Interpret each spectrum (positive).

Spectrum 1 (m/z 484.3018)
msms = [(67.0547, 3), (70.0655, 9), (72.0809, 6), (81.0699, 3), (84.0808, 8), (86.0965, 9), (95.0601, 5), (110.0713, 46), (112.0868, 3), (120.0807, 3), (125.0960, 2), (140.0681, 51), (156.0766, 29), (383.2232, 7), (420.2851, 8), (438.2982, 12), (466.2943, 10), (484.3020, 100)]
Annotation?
C24H42N3O7+; most likely C24H41N3O7 as [M+H]+. No structure assigned. A better scan would help confirm this. Estimated probability 0.71. Retention 3.0 min.
Fragment ions: m/z 67.0547 C5H7+ | m/z 70.0655 C4H8N+ | m/z 72.0809 C4H10N+ | m/z 81.0699 C6H9+ | m/z 84.0808 C5H10N+ | m/z 86.0965 C5H12N+ | m/z 95.0601 C5H7N2+ | m/z 110.0713 C5H8N3+ | m/z 112.0868 C5H10N3+ | m/z 120.0807 C8H10N+ | m/z 125.0960 C8H13O+ | m/z 156.0766 C6H10N3O2+ | m/z 420.2851 C23H38N3O4+ (CH2O2 + H2O lost) | m/z 438.2982 C23H40N3O5+ (CH2O2 lost) | m/z 484.3020 C24H42N3O7+ (precursor)

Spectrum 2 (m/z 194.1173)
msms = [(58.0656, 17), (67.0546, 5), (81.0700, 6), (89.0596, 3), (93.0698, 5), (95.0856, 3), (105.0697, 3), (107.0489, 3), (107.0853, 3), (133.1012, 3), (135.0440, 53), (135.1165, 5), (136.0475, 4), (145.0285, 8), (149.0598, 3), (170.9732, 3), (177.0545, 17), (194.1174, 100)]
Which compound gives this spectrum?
Best ion formula, uncertain: C11H16NO2+. Estimated probability 0.79. Retention 3.0 min.
Structure candidates for C11H16NO2 [M]+, most likely first: (4-carboxyphenyl)methyl-trimethylazanium, C[N+](C)(C)Cc1ccc(C(=O)O)cc1 (0.16) | other (0.84)
Fragment ions: m/z 58.0656 C3H8N+ (C8H8O2 lost) | m/z 67.0546 C5H7+ (C6H9NO2 lost) | m/z 81.0700 C6H9+ (C5H7NO2 lost) | m/z 93.0698 C7H9+ (C4H7NO2 lost) | m/z 95.0856 C7H11+ (C4H5NO2 lost) | m/z 105.0697 C8H9+ (C3H7NO2 lost) | m/z 107.0489 C7H7O+ (C4H9NO lost) | m/z 107.0853 C8H11+ (C3H5NO2 lost) | m/z 133.1012 C10H13+ (CH3NO2 lost) | m/z 135.0440 C8H7O2+ (C3H9N lost) | m/z 135.1165 C10H15+ (CHNO2 lost) | m/z 149.0598 C9H9O2+ (C2H7N lost) | m/z 194.1174 C11H16NO2+ (precursor)

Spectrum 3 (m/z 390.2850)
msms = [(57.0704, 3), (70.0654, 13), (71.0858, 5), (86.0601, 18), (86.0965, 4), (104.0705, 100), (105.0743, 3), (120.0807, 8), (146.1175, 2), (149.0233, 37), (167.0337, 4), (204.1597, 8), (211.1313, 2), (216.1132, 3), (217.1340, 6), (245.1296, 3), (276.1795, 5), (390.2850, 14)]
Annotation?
Fragments with one fitting formula: 120.0807 C8H10N+, 104.0705 C4H10NO2+, 86.0601 C4H8NO+, 71.0858 C5H11+, 70.0654 C4H8N+. No formula scored well. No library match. Retention 3.1 min.

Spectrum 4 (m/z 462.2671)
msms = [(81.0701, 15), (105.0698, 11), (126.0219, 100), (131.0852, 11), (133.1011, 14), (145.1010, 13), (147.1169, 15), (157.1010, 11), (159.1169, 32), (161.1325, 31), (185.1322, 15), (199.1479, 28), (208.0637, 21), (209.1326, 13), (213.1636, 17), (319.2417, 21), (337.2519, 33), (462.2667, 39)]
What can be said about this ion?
Best ion formula, uncertain: C26H40NO4S+. Estimated probability 0.64. Retention 3.1 min.
Fragment ions: m/z 81.0701 C6H9+ | m/z 105.0698 C8H9+ | m/z 126.0219 C2H8NO3S+ | m/z 131.0852 C10H11+ | m/z 133.1011 C10H13+ | m/z 145.1010 C11H13+ | m/z 147.1169 C11H15+ | m/z 157.1010 C12H13+ | m/z 159.1169 C12H15+ | m/z 161.1325 C12H17+ | m/z 185.1322 C14H17+ | m/z 199.1479 C15H19+ | m/z 208.0637 C7H14NO4S+ | m/z 209.1326 C16H17+ | m/z 213.1636 C16H21+ | m/z 319.2417 C24H31+ (C2H9NO4S lost) | m/z 337.2519 C24H33O+ (C2H7NO3S lost) | m/z 462.2667 C26H40NO4S+ (precursor)

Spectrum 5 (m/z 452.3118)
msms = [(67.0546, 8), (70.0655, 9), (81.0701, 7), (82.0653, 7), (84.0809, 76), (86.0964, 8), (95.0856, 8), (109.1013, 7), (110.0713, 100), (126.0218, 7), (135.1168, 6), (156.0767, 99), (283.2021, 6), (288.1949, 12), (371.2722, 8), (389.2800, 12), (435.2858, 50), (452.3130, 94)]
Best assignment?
C24H42N3O5+; most likely C24H41N3O5 as [M+H]+. No structure assigned. A better scan would help confirm this. Estimated probability 0.72. Retention 3.2 min.
Fragment ions: m/z 67.0546 C5H7+ | m/z 70.0655 C4H8N+ | m/z 81.0701 C6H9+ | m/z 82.0653 C5H8N+ | m/z 84.0809 C5H10N+ | m/z 86.0964 C5H12N+ | m/z 95.0856 C7H11+ | m/z 109.1013 C8H13+ | m/z 110.0713 C5H8N3+ | m/z 135.1168 C10H15+ | m/z 156.0767 C6H10N3O2+ | m/z 283.2021 C15H27N2O3+ (C9H15NO2 lost) | m/z 288.1949 C18H26NO2+ (C6H16N2O3 lost) | m/z 389.2800 C23H37N2O3+ (CH5NO2 lost) | m/z 435.2858 C24H39N2O5+ (NH3 lost) | m/z 452.3130 C24H42N3O5+ (precursor)

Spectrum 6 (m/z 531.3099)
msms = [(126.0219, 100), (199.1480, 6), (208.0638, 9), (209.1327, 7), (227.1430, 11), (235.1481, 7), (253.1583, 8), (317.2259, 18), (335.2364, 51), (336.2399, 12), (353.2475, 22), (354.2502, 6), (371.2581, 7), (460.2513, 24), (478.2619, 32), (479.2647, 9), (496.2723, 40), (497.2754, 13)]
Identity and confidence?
Best ion formula, uncertain: C26H47N2O7S+. Likely class: Steroids and steroid derivatives. Estimated probability 0.67. Retention 3.2 min.
Structure candidates for C26H43NO7S [M+NH4]+, most likely first: CC(CCC(=O)NCCS(=O)(=O)O)C1CCC2C3C(=O)C(O)C4CC(O)CCC4(C)C3CCC12C (in silico) (0.14) | other (0.86)
Fragment ions: m/z 126.0219 C2H8NO3S+ | m/z 199.1480 C15H19+ | m/z 208.0638 C7H14NO4S+ | m/z 227.1430 C16H19O+ | m/z 371.2581 C24H35O3+ (C2H12N2O4S lost) | m/z 460.2513 C26H38NO4S+ (H9NO3 lost) | m/z 478.2619 C26H40NO5S+ (2 H2O + NH3 lost) | m/z 496.2723 C26H42NO6S+ (H2O + NH3 lost)

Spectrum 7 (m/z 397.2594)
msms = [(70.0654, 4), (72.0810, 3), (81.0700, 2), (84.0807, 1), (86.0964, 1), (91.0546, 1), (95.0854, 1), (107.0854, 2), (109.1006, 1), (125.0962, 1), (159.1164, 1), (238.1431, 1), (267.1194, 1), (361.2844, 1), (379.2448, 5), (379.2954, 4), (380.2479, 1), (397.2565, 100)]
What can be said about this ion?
Neutral losses: HCl to 361.2844. Fragments with one fitting formula: 159.1164 C12H15+, 125.0962 C8H13O+, 109.1006 C8H13+, 107.0854 C8H11+, 95.0854 C7H11+, 91.0546 C7H7+, 86.0964 C5H12N+, 84.0807 C5H10N+, 81.0700 C6H9+, 72.0810 C4H10N+, 70.0654 C4H8N+. No formula scored well. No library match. Retention 3.3 min.

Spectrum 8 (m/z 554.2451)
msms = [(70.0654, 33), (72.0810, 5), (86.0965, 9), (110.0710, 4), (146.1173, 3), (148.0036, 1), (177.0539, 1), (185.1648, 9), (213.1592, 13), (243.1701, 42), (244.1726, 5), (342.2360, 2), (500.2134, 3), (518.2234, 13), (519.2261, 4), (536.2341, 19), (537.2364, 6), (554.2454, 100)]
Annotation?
Neutral losses: H2O to 536.2341, 2 H2O to 518.2234. Fragments with one fitting formula: 110.0710 C5H8N3+, 86.0965 C5H12N+, 72.0810 C4H10N+, 70.0654 C4H8N+. Candidate ion formulas, none certain: C30H34F2N3O5+ (score 0.17, explains 89%). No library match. Retention 3.3 min.

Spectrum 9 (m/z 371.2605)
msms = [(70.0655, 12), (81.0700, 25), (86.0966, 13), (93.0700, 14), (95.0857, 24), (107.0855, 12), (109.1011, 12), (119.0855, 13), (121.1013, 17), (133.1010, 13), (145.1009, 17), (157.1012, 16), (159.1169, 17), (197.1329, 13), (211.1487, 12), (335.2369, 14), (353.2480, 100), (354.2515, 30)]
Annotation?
Fragments with one fitting formula: 159.1169 C12H15+, 157.1012 C12H13+, 145.1009 C11H13+, 133.1010 C10H13+, 121.1013 C9H13+, 119.0855 C9H11+, 109.1011 C8H13+, 107.0855 C8H11+, 95.0857 C7H11+, 93.0700 C7H9+, 86.0966 C5H12N+, 81.0700 C6H9+, 70.0655 C4H8N+. No formula scored well. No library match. Retention 3.4 min.

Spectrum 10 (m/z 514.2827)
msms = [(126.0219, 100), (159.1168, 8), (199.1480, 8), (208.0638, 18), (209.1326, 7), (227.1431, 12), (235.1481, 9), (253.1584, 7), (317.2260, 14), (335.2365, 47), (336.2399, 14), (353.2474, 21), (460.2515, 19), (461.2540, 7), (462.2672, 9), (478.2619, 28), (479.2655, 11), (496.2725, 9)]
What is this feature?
[M+H]+ of C26H43NO7S; best candidate, uncertain: 7-oxo-taurodeoxycholate, CC(CCC(=O)NCCS(=O)(=O)O)C1CCC2C3C(=O)CC4CC(O)CCC4(C)C3CC(O)C12C. Likely class: Steroids and steroid derivatives. Estimated probability 0.53. Retention 3.4 min.
Structure candidates for C26H43NO7S [M+H]+, most likely first: 7-oxo-taurodeoxycholate, CC(CCC(=O)NCCS(=O)(=O)O)C1CCC2C3C(=O)CC4CC(O)CCC4(C)C3CC(O)C12C (0.53) | other (0.47)
Fragment ions: m/z 126.0219 C2H8NO3S+ | m/z 159.1168 C12H15+ | m/z 199.1480 C15H19+ | m/z 208.0638 C7H14NO4S+ | m/z 209.1326 C16H17+ | m/z 227.1431 C16H19O+ | m/z 235.1481 C18H19+ | m/z 253.1584 C18H21O+ | m/z 317.2260 C24H29+ (C2H15NO7S lost) | m/z 335.2365 C24H31O+ (C2H13NO6S lost) | m/z 353.2474 C24H33O2+ (C2H11NO5S lost) | m/z 460.2515 C26H38NO4S+ (3 H2O lost) | m/z 478.2619 C26H40NO5S+ (2 H2O lost) | m/z 496.2725 C26H42NO6S+ (H2O lost)

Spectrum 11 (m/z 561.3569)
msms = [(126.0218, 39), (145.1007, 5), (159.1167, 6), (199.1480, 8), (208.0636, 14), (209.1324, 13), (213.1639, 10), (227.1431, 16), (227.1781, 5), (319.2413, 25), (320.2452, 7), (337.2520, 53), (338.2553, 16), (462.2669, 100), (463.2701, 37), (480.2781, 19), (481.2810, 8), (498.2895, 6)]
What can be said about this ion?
C28H53N2O7S+; most likely C28H49NO7S as [M+NH4]+. No structure assigned. Estimated probability 0.75. Retention 3.6 min.
Fragment ions: m/z 126.0218 C2H8NO3S+ | m/z 145.1007 C11H13+ | m/z 159.1167 C12H15+ | m/z 199.1480 C15H19+ | m/z 208.0636 C7H14NO4S+ | m/z 213.1639 C16H21+ | m/z 227.1431 C16H19O+ | m/z 227.1781 C17H23+ | m/z 319.2413 C16H35N2O2S+ | m/z 337.2520 C16H37N2O3S+ | m/z 462.2669 C26H40NO4S+ (C2H13NO3 lost) | m/z 480.2781 C26H42NO5S+ (C2H11NO2 lost) | m/z 498.2895 C26H44NO6S+ (C2H9NO lost)

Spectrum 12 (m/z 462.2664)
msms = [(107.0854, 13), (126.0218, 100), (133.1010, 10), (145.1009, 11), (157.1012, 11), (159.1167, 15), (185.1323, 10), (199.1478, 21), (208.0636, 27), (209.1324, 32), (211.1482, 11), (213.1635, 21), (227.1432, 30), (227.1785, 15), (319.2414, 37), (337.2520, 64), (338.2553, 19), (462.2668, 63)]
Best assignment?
Best ion formula, uncertain: C26H40NO4S+. Estimated probability 0.64. Retention 3.6 min.
Fragment ions: m/z 107.0854 C8H11+ | m/z 126.0218 C2H8NO3S+ | m/z 133.1010 C10H13+ | m/z 145.1009 C11H13+ | m/z 157.1012 C12H13+ | m/z 159.1167 C12H15+ | m/z 185.1323 C14H17+ | m/z 199.1478 C15H19+ | m/z 208.0636 C7H14NO4S+ | m/z 209.1324 C16H17+ | m/z 211.1482 C16H19+ | m/z 213.1635 C16H21+ | m/z 227.1432 C16H19O+ | m/z 227.1785 C17H23+ | m/z 319.2414 C24H31+ (C2H9NO4S lost) | m/z 337.2520 C24H33O+ (C2H7NO3S lost) | m/z 462.2668 C26H40NO4S+ (precursor)

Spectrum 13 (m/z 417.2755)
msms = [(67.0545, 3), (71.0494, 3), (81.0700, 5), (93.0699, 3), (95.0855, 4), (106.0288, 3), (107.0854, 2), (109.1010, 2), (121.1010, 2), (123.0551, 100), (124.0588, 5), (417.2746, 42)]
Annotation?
Fragments with one fitting formula: 81.0700 C6H9+. Candidate ion formulas, none certain: C24H37N2O4+ (score 0.27, explains 94%). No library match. Retention 3.6 min.

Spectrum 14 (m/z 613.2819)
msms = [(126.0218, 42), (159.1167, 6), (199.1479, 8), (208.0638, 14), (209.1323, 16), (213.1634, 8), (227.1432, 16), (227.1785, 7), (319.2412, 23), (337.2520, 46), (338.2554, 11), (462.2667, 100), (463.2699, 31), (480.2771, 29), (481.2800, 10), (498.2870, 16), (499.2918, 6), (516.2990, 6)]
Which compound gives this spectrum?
[M+NH4]+ of C26H45NO10S2; a weak lead is 3-Sulfocholyltaurine, CC(CCC(=O)NCCS(=O)(=O)O)C1CCC2C3C(O)CC4CC(OS(=O)(=O)O)CCC4(C)C3CC(O)C12C or something close to it. Likely class: Steroids and steroid derivatives. Estimated probability 0.52. Retention 3.6 min.
Structure candidates for C26H45NO10S2 [M+NH4]+, most likely first: 3-Sulfocholyltaurine, CC(CCC(=O)NCCS(=O)(=O)O)C1CCC2C3C(O)CC4CC(OS(=O)(=O)O)CCC4(C)C3CC(O)C12C (0.24) | CC(CCC(=O)NCCS(=O)(=O)O)C1CCC2C3C(OS(=O)(=O)O)CC4CC(O)CCC4(C)C3CC(O)C12C (0.14) | CC(CCC(=O)NCCS(=O)(=O)O)C1CCC2C3C(O)CC4CC(O)CCC4(C)C3CC(OS(=O)(=O)O)C12C (in silico) (0.03) | other (0.59)
Fragment ions: m/z 126.0218 C2H8NO3S+ | m/z 159.1167 C12H15+ | m/z 199.1479 C15H19+ | m/z 208.0638 C7H14NO4S+ | m/z 213.1634 C16H21+ | m/z 227.1432 C16H19O+ | m/z 227.1785 C17H23+ | m/z 462.2667 C22H40NO9+ (C4H9NOS2 lost) | m/z 480.2771 C22H42NO10+ (C4H7NS2 lost) | m/z 516.2990 C26H46NO7S+ (H3NO3S lost)

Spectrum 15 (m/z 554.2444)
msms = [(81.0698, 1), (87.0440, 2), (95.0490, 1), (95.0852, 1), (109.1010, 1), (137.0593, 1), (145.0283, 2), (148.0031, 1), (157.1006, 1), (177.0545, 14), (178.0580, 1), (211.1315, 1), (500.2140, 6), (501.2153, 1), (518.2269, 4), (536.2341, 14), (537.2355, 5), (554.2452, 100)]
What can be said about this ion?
Neutral losses: H2O to 536.2341, 3 H2O to 500.2140. Fragments with one fitting formula: 157.1006 C12H13+, 109.1010 C8H13+, 95.0852 C7H11+, 87.0440 C4H7O2+, 81.0698 C6H9+. No formula scored well. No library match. Retention 3.7 min.

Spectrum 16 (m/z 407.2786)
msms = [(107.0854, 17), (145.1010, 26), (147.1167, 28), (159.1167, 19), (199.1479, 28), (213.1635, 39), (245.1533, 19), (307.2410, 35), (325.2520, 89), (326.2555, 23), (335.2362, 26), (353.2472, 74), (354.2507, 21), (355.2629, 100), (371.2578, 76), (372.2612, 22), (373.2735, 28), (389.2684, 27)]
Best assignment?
Ion formula C24H39O5+; adduct and structure open. Likely class: Steroids and steroid derivatives. Estimated probability 1.00. Retention 3.7 min.
Fragment ions: m/z 107.0854 C8H11+ | m/z 145.1010 C11H13+ | m/z 147.1167 C11H15+ | m/z 159.1167 C12H15+ | m/z 199.1479 C15H19+ | m/z 213.1635 C16H21+ (C8H18O5 lost) | m/z 245.1533 C16H21O2+ (C8H18O3 lost) | m/z 307.2410 C23H31+ (CH8O5 lost) | m/z 325.2520 C23H33O+ (CH6O4 lost) | m/z 335.2362 C24H31O+ (H8O4 lost) | m/z 353.2472 C24H33O2+ (3 H2O lost) | m/z 371.2578 C24H35O3+ (2 H2O lost) | m/z 389.2684 C24H37O4+ (H2O lost)

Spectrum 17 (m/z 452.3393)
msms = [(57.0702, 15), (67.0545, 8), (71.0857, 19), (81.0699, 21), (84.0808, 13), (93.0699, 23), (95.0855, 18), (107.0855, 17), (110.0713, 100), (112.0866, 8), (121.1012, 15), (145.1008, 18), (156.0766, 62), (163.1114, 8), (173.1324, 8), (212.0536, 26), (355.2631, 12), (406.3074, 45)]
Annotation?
Fragments with one fitting formula: 173.1324 C13H17+, 145.1008 C11H13+, 121.1012 C9H13+, 112.0866 C5H10N3+, 107.0855 C8H11+, 95.0855 C7H11+, 93.0699 C7H9+, 84.0808 C5H10N+, 81.0699 C6H9+, 71.0857 C5H11+, 67.0545 C5H7+, 57.0702 C4H9+. No formula scored well. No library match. Retention 3.7 min.

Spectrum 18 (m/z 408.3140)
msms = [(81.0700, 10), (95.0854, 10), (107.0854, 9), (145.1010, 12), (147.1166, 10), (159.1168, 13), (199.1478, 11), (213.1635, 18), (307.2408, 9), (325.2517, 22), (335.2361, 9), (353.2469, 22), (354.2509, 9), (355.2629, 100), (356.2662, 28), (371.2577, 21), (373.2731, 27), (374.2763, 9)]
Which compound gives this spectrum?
Fragments with one fitting formula: 159.1168 C12H15+, 147.1166 C11H15+, 145.1010 C11H13+, 107.0854 C8H11+, 95.0854 C7H11+, 81.0700 C6H9+. No formula scored well. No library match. Retention 3.7 min.

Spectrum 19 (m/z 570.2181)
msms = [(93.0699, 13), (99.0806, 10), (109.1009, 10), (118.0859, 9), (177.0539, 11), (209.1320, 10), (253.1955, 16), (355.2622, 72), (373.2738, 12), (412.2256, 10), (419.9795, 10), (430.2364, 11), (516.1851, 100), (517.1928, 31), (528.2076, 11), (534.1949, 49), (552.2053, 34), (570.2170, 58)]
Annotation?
Neutral losses: C2H2O to 528.2076, 3 H2O to 516.1851. Fragments with one fitting formula: 118.0859 C5H12NO2+, 109.1009 C8H13+, 99.0806 C6H11O+, 93.0699 C7H9+. Candidate ion formulas, none certain: C30H36NO8S+ (score 0.14, explains 93%). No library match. Retention 3.8 min.

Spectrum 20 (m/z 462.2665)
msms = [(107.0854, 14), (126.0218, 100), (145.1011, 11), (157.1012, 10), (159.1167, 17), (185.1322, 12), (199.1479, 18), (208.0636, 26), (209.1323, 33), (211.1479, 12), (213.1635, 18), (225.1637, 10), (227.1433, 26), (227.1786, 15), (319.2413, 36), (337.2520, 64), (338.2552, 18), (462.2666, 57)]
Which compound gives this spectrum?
Best ion formula, uncertain: C26H40NO4S+. Estimated probability 0.64. Retention 3.8 min.
Fragment ions: m/z 107.0854 C8H11+ | m/z 126.0218 C2H8NO3S+ | m/z 145.1011 C11H13+ | m/z 157.1012 C12H13+ | m/z 159.1167 C12H15+ | m/z 185.1322 C14H17+ | m/z 199.1479 C15H19+ | m/z 208.0636 C7H14NO4S+ | m/z 209.1323 C16H17+ | m/z 211.1479 C16H19+ | m/z 213.1635 C16H21+ | m/z 225.1637 C17H21+ | m/z 227.1433 C16H19O+ | m/z 227.1786 C17H23+ | m/z 319.2413 C24H31+ (C2H9NO4S lost) | m/z 337.2520 C24H33O+ (C2H7NO3S lost) | m/z 462.2666 C26H40NO4S+ (precursor)

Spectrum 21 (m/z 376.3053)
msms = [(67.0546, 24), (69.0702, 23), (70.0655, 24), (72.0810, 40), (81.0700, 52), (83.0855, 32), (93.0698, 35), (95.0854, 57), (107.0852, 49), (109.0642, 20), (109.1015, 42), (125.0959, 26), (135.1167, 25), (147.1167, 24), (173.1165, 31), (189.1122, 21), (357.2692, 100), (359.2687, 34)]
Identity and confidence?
Fragments with one fitting formula: 147.1167 C11H15+, 135.1167 C10H15+, 109.1015 C8H13+, 107.0852 C8H11+, 95.0854 C7H11+, 93.0698 C7H9+, 83.0855 C6H11+, 81.0700 C6H9+, 72.0810 C4H10N+, 70.0655 C4H8N+, 69.0702 C5H9+, 67.0546 C5H7+. No formula scored well. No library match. Retention 3.8 min.

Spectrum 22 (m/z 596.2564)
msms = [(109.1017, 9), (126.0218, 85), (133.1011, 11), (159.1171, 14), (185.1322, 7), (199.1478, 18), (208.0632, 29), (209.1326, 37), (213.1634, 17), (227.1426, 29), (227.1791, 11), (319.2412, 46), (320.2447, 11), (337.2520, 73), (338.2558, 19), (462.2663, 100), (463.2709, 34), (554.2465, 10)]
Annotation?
[M+H]+ of C26H45NO10S2; a weak lead is 3-Sulfocholyltaurine, CC(CCC(=O)NCCS(=O)(=O)O)C1CCC2C3C(O)CC4CC(OS(=O)(=O)O)CCC4(C)C3CC(O)C12C or something close to it. Likely class: Steroids and steroid derivatives. Estimated probability 0.52. Retention 3.8 min.
Structure candidates for C26H45NO10S2 [M+H]+, most likely first: 3-Sulfocholyltaurine, CC(CCC(=O)NCCS(=O)(=O)O)C1CCC2C3C(O)CC4CC(OS(=O)(=O)O)CCC4(C)C3CC(O)C12C (0.26) | CC(CCC(=O)NCCS(=O)(=O)O)C1CCC2C3C(OS(=O)(=O)O)CC4CC(O)CCC4(C)C3CC(O)C12C (0.13) | CC(CCC(=O)NCCS(=O)(=O)O)C1CCC2C3C(OS(=O)(=O)O)C(O)C4CC(O)CCC4(C)C3CCC12C (0.06) | other (0.55)
Fragment ions: m/z 109.1017 C8H13+ | m/z 126.0218 C2H8NO3S+ | m/z 133.1011 C10H13+ | m/z 159.1171 C12H15+ | m/z 185.1322 C14H17+ | m/z 199.1478 C15H19+ | m/z 208.0632 C7H14NO4S+ | m/z 209.1326 C16H17+ | m/z 213.1634 C16H21+ | m/z 227.1426 C16H19O+ | m/z 227.1791 C17H23+ | m/z 319.2412 C24H31+ | m/z 337.2520 C24H33O+ | m/z 554.2465 C24H44NO9S2+ (C2H2O lost)

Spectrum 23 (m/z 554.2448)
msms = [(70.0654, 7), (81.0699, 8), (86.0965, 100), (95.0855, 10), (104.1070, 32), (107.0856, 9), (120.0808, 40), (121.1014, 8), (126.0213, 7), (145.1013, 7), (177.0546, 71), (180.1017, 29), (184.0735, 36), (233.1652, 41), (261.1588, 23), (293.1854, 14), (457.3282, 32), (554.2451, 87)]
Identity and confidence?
Fragments with one fitting formula: 145.1013 C11H13+, 121.1014 C9H13+, 120.0808 C8H10N+, 107.0856 C8H11+, 104.1070 C5H14NO+, 95.0855 C7H11+, 86.0965 C5H12N+, 81.0699 C6H9+, 70.0654 C4H8N+. No formula scored well. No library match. Retention 3.9 min.

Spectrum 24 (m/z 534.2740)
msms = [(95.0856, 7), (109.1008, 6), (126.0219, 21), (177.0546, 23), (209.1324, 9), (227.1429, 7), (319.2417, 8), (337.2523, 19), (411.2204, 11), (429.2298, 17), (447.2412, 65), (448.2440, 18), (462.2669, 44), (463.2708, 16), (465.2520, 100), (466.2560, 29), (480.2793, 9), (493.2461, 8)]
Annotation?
Fragments with one fitting formula: 109.1008 C8H13+, 95.0856 C7H11+. No formula scored well. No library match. Retention 3.9 min.

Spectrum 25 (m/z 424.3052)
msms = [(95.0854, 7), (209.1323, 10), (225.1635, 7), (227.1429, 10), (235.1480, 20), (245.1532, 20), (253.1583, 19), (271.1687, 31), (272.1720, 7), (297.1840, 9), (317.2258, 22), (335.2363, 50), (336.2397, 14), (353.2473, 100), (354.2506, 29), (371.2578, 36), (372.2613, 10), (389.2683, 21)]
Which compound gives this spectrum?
[M+NH4]+ of C24H38O5; best candidate, uncertain: 7-Ketodeoxycholic acid, CC(CCC(=O)O)C1CCC2C3C(=O)CC4CC(O)CCC4(C)C3CC(O)C12C. Likely class: Steroids and steroid derivatives. Estimated probability 0.67. Retention 4.0 min.
Structure candidates for C24H38O5 [M+NH4]+, most likely first: 7-Ketodeoxycholic acid, CC(CCC(=O)O)C1CCC2C3C(=O)CC4CC(O)CCC4(C)C3CC(O)C12C (0.67) | other (0.33)
Fragment ions: m/z 95.0854 C7H11+ | m/z 209.1323 C16H17+ | m/z 225.1635 C17H21+ (C7H21NO5 lost) | m/z 227.1429 C16H19O+ (C8H23NO4 lost) | m/z 335.2363 C24H31O+ (H11NO4 lost) | m/z 353.2473 C24H33O2+ (H9NO3 lost) | m/z 371.2578 C24H35O3+ (2 H2O + NH3 lost) | m/z 389.2683 C24H37O4+ (H2O + NH3 lost)

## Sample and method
Source: Mus musculus
MS platform: Q Exactive
Method: C18 UHPLC, Q Exactive, positive mode
Material: feces
Strain: C57BL/6N
Project: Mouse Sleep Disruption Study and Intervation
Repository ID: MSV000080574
